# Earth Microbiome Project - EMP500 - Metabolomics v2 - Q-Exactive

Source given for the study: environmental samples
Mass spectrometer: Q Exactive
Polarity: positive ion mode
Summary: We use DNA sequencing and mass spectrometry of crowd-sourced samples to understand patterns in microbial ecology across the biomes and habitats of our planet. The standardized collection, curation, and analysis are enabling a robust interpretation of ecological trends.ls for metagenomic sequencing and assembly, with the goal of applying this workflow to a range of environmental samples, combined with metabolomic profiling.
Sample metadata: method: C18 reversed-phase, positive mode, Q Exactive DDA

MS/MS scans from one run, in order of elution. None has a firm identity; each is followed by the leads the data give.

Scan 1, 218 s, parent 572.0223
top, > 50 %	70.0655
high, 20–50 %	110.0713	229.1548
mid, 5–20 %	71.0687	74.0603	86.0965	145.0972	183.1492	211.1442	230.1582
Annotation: Low-mass fragments fit 145.0972 C6H13N2O2+, 110.0713 C5H8N3+, 86.0965 C5H12N+, 74.0603 C3H8NO+, 70.0655 C4H8N+.

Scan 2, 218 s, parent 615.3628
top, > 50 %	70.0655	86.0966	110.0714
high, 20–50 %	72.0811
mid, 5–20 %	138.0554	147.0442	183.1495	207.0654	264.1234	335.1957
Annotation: Low-mass fragments fit 138.0554 C7H8NO2+, 110.0714 C5H8N3+, 86.0966 C5H12N+, 72.0811 C4H10N+, 70.0655 C4H8N+.

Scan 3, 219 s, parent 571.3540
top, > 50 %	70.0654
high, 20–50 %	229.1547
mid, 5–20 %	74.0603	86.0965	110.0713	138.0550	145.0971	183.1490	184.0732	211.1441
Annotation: Low-mass fragments fit 145.0971 C6H13N2O2+, 138.0550 C7H8NO2+, 110.0713 C5H8N3+, 86.0965 C5H12N+, 74.0603 C3H8NO+, 70.0654 C4H8N+.

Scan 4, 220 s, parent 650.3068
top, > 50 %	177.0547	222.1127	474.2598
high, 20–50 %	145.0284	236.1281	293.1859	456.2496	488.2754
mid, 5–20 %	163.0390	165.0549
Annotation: Formula candidates: C35H44N3O9+ 0.16.

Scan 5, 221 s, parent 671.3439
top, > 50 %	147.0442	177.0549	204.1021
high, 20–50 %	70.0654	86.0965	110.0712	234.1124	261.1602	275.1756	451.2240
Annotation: Tentative composition C38H47N4O7+. Estimated probability 0.52.
Peak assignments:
451.2240 C26H31N2O5+
275.1756 C16H23N2O2+
261.1602 C15H21N2O2+
234.1124 C13H16NO3+
204.1021 C12H14NO2+
177.0549 C10H9O3+
147.0442 C9H7O2+
110.0712 C5H8N3+
86.0965 C5H12N+
70.0654 C4H8N+

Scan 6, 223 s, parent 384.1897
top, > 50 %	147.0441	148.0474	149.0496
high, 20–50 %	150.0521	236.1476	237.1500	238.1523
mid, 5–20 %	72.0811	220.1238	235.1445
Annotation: Tentative composition C19H27N3NaO4+. Estimated probability 0.52.
Peak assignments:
238.1523 C10H21N3NaO2+
235.1445 C13H19N2O2+
220.1238 C17H16+•
148.0474 C5H7N3NaO+
147.0441 C9H7O2+
72.0811 C4H10N+

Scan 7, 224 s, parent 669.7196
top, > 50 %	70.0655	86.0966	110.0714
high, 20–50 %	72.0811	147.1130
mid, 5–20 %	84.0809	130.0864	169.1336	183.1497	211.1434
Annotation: Low-mass fragments fit 169.1336 C9H17N2O+, 147.1130 C6H15N2O2+, 130.0864 C6H12NO2+, 110.0714 C5H8N3+, 86.0966 C5H12N+, 84.0809 C5H10N+, 72.0811 C4H10N+, 70.0655 C4H8N+.

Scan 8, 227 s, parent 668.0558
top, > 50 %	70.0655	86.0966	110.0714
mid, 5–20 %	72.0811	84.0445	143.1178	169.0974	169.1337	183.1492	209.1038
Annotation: Low-mass fragments fit 169.1337 C9H17N2O+, 169.0974 C8H13N2O2+, 143.1178 C7H15N2O+, 110.0714 C5H8N3+, 86.0966 C5H12N+, 84.0445 C4H6NO+, 72.0811 C4H10N+, 70.0655 C4H8N+.

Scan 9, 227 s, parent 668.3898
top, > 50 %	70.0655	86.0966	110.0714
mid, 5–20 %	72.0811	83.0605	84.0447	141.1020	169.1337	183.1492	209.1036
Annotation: Formula candidates: C37H54N3O8+ 0.18. Low-mass fragments fit 169.1337 C9H17N2O+, 141.1020 C7H13N2O+, 110.0714 C5H8N3+, 86.0966 C5H12N+, 84.0447 C4H6NO+, 83.0605 C4H7N2+, 72.0811 C4H10N+, 70.0655 C4H8N+.

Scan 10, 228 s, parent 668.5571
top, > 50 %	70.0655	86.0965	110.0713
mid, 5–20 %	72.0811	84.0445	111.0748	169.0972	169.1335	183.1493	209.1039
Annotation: Formula candidates: C38H74N3O6+ 0.38. Low-mass fragments fit 169.1335 C9H17N2O+, 169.0972 C8H13N2O2+, 110.0713 C5H8N3+, 86.0965 C5H12N+, 84.0445 C4H6NO+, 72.0811 C4H10N+, 70.0655 C4H8N+.

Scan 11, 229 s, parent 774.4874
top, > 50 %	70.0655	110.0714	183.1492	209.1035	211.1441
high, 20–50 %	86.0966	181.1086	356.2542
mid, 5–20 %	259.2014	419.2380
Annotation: Low-mass fragments fit 110.0714 C5H8N3+, 86.0966 C5H12N+, 70.0655 C4H8N+.

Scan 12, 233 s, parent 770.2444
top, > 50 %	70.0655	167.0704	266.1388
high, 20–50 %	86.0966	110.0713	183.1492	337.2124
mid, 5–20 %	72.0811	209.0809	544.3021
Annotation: Low-mass fragments fit 167.0704 C9H11O3+, 110.0713 C5H8N3+, 86.0966 C5H12N+, 72.0811 C4H10N+, 70.0655 C4H8N+.

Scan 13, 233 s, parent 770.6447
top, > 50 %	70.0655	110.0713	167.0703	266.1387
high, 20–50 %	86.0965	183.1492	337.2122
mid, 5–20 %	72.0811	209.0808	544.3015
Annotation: Low-mass fragments fit 167.0703 C9H11O3+, 110.0713 C5H8N3+, 86.0965 C5H12N+, 72.0811 C4H10N+, 70.0655 C4H8N+.

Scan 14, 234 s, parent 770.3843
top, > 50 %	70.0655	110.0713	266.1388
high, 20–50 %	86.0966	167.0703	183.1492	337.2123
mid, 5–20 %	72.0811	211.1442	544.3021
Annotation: Low-mass fragments fit 167.0703 C9H11O3+, 110.0713 C5H8N3+, 86.0966 C5H12N+, 72.0811 C4H10N+, 70.0655 C4H8N+.

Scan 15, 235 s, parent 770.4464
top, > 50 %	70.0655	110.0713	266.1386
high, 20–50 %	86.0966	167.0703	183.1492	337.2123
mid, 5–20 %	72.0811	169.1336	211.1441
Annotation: Low-mass fragments fit 169.1336 C9H17N2O+, 167.0703 C9H11O3+, 110.0713 C5H8N3+, 86.0966 C5H12N+, 72.0811 C4H10N+, 70.0655 C4H8N+.

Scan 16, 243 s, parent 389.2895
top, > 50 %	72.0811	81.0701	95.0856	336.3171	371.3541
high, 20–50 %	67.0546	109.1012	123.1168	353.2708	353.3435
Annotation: C21H41O6+; most likely C21H40O6 as [M+H]+. No structure assigned. A better scan would help confirm this. Estimated probability 0.90.
Peak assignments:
123.1168 C9H15+
109.1012 C8H13+
95.0856 C7H11+
81.0701 C6H9+
67.0546 C5H7+

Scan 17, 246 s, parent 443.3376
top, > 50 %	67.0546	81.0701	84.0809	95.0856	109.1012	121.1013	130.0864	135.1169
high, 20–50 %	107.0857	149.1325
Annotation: Formula candidates: C26H43N4O2+ 0.34. Low-mass fragments fit 149.1325 C11H17+, 130.0864 C6H12NO2+, 109.1012 C8H13+, 107.0857 C8H11+, 95.0856 C7H11+, 84.0809 C5H10N+, 81.0701 C6H9+, 67.0546 C5H7+.

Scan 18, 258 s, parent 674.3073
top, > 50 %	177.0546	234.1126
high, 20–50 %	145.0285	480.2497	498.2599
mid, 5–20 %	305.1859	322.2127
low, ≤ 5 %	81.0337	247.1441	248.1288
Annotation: [M+H]+ of C37H43N3O9; best candidate, uncertain: N(1),N(5),N(10)-triferuloyl spermidine, COc1cc(C=CC(=O)NCCCCN(CCCNC(=O)C=Cc2ccc(O)c(OC)c2)C(=O)C=Cc2ccc(O)c(OC)c2)ccc1O. Likely class: Cinnamic acids and derivatives. Estimated probability 0.54.
Possible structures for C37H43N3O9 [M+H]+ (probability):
N(1),N(5),N(10)-triferuloyl spermidine, COc1cc(C=CC(=O)NCCCCN(CCCNC(=O)C=Cc2ccc(O)c(OC)c2)C(=O)C=Cc2ccc(O)c(OC)c2)ccc1O 0.54
COc1cc(C=CC(=O)C(CCCNCCCN)N(C(=O)C=Cc2ccc(O)c(OC)c2)C(=O)C=Cc2ccc(O)c(OC)c2)ccc1O 0.04
other 0.42
Peak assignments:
498.2599 C27H36N3O6+
480.2497 C27H34N3O5+
322.2127 C17H28N3O3+
305.1859 C17H25N2O3+
248.1288 C14H18NO3+
247.1441 C14H19N2O2+
234.1126 C13H16NO3+
177.0546 C10H9O3+
145.0285 C9H5O2+
81.0337 C5H5O+

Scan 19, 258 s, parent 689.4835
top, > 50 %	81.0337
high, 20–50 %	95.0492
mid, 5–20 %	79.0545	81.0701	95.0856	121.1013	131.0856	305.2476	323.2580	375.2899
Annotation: Formula candidates: C37H69O11+ 0.82. Top candidate: [M+H]+ of C37H68O11. If C37H69O11+: peaks explained: 375.2899 C24H39O3+, 323.2580 C20H35O3+, 305.2476 C20H33O2+, 131.0856 C10H11+, 95.0856 C7H11+, 95.0492 C6H7O+, 81.0701 C6H9+, 81.0337 C5H5O+, 79.0545 C6H7+.

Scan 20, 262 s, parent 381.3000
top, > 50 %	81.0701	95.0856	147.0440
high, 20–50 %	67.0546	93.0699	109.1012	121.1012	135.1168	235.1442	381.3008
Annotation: C23H41O4+; most likely C23H40O4 as [M+H]+. No structure assigned. Likely class: Glycerolipids. Estimated probability 0.93.
Peak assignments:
381.3008 C23H41O4+ (precursor)
147.0440 C9H7O2+
109.1012 C8H13+
95.0856 C7H11+
93.0699 C7H9+
81.0701 C6H9+
67.0546 C5H7+

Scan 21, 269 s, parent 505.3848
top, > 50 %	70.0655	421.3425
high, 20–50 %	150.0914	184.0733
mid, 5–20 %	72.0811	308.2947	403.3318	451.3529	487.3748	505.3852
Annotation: Formula candidates: C26H53N2O7+ 0.77. Top candidate: [M+H]+ of C26H52N2O7. If C26H53N2O7+: fragments: 487.3748 C26H51N2O6+, 451.3529 C26H47N2O4+, 421.3425 C25H45N2O3+, 403.3318 C25H43N2O2+, 308.2947 C20H38NO+, 150.0914 C9H12NO+, 72.0811 C4H10N+, 70.0655 C4H8N+. Precursor loses H2O to 487.3748, 3 H2O to 451.3529.

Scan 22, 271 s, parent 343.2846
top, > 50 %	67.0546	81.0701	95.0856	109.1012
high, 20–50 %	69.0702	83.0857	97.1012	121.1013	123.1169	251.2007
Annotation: Low-mass fragments fit 123.1169 C9H15+, 109.1012 C8H13+, 97.1012 C7H13+, 95.0856 C7H11+, 83.0857 C6H11+, 81.0701 C6H9+, 69.0702 C5H9+, 67.0546 C5H7+.

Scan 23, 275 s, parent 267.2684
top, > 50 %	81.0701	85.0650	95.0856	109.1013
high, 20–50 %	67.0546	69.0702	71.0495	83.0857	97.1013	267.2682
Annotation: Ion formula C18H35O+; adduct and structure open. Likely class: Fatty Acyls. Estimated probability 1.00.
Peak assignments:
267.2682 C18H35O+ (precursor)
109.1013 C8H13+
97.1013 C7H13+
95.0856 C7H11+
85.0650 C5H9O+
83.0857 C6H11+
81.0701 C6H9+
71.0495 C4H7O+
69.0702 C5H9+
67.0546 C5H7+

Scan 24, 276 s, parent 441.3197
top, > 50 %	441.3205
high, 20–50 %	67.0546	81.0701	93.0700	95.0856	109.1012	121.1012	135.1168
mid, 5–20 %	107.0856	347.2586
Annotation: Formula candidates: C25H45O6+ 0.86. Top candidate: [M+H]+ of C25H44O6. If C25H45O6+: fragments: 347.2586 C22H35O3+, 109.1012 C8H13+, 107.0856 C8H11+, 95.0856 C7H11+, 93.0700 C7H9+, 81.0701 C6H9+, 67.0546 C5H7+.

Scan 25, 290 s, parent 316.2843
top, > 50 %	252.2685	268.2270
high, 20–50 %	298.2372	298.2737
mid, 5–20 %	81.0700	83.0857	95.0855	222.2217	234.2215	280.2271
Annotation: [M+H]+ of C18H37NO3; a weak lead is CCCCCCCCCCCCCCNC(C(=O)O)C(C)O or something close to it. Estimated probability 0.51.
Possible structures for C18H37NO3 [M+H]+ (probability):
CCCCCCCCCCCCCCNC(C(=O)O)C(C)O 0.51
CCCCCCCCCCCCCCCNC(CO)C(=O)O 0.24
2-amino-3-hydroxyoctadecanoic acid, CCCCCCCCCCCCCCCC(O)C(N)C(=O)O 0.05
2-amino-12-hydroxyoctadecanoic acid, CCCCCCC(O)CCCCCCCCCC(N)C(=O)O 0.03
other 0.17
Peak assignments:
298.2737 C18H36NO2+ (H2O lost)
268.2270 C16H30NO2+ (C2H8O lost)
252.2685 C17H34N+ (CH2O2 + H2O lost)
234.2215 C16H28N+ (C2H10O3 lost)
222.2217 C15H28N+ (C3H10O3 lost)
95.0855 C7H11+
83.0857 C6H11+
81.0700 C6H9+

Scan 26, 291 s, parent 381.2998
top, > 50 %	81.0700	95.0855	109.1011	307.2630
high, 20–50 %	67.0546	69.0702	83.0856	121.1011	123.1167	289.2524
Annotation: Ion formula C23H41O4+; adduct and structure open. A better scan would help confirm this. Estimated probability 0.98.
Peak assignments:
307.2630 C20H35O2+ (C3H6O2 lost)
289.2524 C20H33O+ (C3H8O3 lost)
123.1167 C9H15+
109.1011 C8H13+
95.0855 C7H11+
83.0856 C6H11+
81.0700 C6H9+
69.0702 C5H9+
67.0546 C5H7+

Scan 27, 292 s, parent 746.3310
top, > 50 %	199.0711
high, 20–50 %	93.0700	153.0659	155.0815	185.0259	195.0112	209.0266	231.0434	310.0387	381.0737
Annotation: Formula candidates: C41H52N3O6S2+ 0.14. Low-mass fragments fit 155.0815 C7H11N2O2+, 153.0659 C7H9N2O2+, 93.0700 C7H9+.

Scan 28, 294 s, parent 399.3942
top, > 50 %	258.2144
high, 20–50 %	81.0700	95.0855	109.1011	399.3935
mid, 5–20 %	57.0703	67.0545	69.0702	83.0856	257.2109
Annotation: Low-mass fragments fit 109.1011 C8H13+, 95.0855 C7H11+, 83.0856 C6H11+, 81.0700 C6H9+, 69.0702 C5H9+, 67.0545 C5H7+, 57.0703 C4H9+.

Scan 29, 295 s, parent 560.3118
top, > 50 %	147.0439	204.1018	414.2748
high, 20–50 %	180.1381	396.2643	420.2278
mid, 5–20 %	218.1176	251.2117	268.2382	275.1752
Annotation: Tentative composition C33H42N3O5+. Estimated probability 0.66.
Peak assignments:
420.2278 C25H30N3O3+
414.2748 C24H36N3O3+
396.2643 C24H34N3O2+
275.1752 C16H23N2O2+
268.2382 C15H30N3O+
251.2117 C15H27N2O+
218.1176 C13H16NO2+
204.1018 C12H14NO2+
180.1381 C11H18NO+
147.0439 C9H7O2+

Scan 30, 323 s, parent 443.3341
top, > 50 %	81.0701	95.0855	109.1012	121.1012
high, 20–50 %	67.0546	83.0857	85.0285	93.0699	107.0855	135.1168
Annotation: Low-mass fragments fit 109.1012 C8H13+, 107.0855 C8H11+, 95.0855 C7H11+, 93.0699 C7H9+, 85.0285 C4H5O2+, 83.0857 C6H11+, 81.0701 C6H9+, 67.0546 C5H7+.

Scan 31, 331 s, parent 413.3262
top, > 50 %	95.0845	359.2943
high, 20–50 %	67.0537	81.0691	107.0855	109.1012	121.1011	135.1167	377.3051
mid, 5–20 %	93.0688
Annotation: C24H45O5+; most likely C24H44O5 as [M+H]+. No structure assigned. Estimated probability 0.75.
Peak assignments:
377.3051 C24H41O3+ (2 H2O lost)
359.2943 C24H39O2+ (3 H2O lost)
109.1012 C8H13+
107.0855 C8H11+
81.0691 C6H9+
67.0537 C5H7+

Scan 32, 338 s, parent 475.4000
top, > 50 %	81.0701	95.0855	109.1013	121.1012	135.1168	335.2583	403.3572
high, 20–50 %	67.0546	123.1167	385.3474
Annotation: Formula candidates: C27H55O6+ 0.63. Top candidate: [M+H]+ of C27H54O6. If C27H55O6+: main product ions: 403.3572 C27H47O2+, 385.3474 C27H45O+, 123.1167 C9H15+, 109.1013 C8H13+, 95.0855 C7H11+, 81.0701 C6H9+, 67.0546 C5H7+.

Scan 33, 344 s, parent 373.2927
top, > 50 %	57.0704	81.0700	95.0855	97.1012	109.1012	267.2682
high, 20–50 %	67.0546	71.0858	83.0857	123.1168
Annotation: Low-mass fragments fit 123.1168 C9H15+, 109.1012 C8H13+, 97.1012 C7H13+, 95.0855 C7H11+, 83.0857 C6H11+, 81.0700 C6H9+, 71.0858 C5H11+, 67.0546 C5H7+, 57.0704 C4H9+.

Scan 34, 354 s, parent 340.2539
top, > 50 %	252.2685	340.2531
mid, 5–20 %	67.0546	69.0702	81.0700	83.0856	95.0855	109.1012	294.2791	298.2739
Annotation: Low-mass fragments fit 109.1012 C8H13+, 95.0855 C7H11+, 83.0856 C6H11+, 81.0700 C6H9+, 69.0702 C5H9+, 67.0546 C5H7+.
